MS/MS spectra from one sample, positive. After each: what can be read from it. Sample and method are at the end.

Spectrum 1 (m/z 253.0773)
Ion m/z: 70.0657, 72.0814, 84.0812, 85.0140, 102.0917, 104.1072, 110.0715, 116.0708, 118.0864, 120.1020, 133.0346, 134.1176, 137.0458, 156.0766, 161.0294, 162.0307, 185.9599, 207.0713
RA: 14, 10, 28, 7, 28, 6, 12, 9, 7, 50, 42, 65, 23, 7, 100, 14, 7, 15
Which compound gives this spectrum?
Neutral losses: CH2O2 to 207.0713. By mass alone: 110.0715 C5H8N3+, 84.0812 C5H10N+, 72.0814 C4H10N+, 70.0657 C4H8N+. Commonly read as 84.0812 (lysine or pipecolate immonium), though other structures fit. Retention 0.3 min.

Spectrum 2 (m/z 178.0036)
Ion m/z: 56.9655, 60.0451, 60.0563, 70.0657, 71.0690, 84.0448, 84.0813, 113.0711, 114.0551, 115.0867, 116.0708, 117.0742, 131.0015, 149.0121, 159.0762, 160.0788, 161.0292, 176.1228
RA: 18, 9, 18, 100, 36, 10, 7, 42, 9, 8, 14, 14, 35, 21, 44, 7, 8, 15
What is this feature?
Unknown. Retention 0.3 min.

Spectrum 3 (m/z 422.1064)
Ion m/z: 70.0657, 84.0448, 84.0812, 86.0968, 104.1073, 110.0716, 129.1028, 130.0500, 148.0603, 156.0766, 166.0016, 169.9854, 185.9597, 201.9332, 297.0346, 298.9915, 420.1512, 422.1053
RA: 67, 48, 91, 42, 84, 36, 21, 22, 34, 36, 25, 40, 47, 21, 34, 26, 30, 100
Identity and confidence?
By mass alone: 156.0766 C6H10N3O2+, 130.0500 C5H8NO3+, 129.1028 C6H13N2O+, 110.0716 C5H8N3+, 104.1073 C5H14NO+, 86.0968 C5H12N+, 84.0812 C5H10N+, 84.0448 C4H6NO+, 70.0657 C4H8N+. Commonly read as 110.0716 (histidine immonium), 104.1073 (choline), 86.0968 (leucine or isoleucine immonium), though other structures fit. Retention 0.3 min.

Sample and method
Organism: Mus musculus
Acquired on: Q Exactive Plus
Run details: intestine segment position: C; material: large intestine tissue; time: 10 days of treatment; health: uninfected; treatment: none (uninfected)
Title: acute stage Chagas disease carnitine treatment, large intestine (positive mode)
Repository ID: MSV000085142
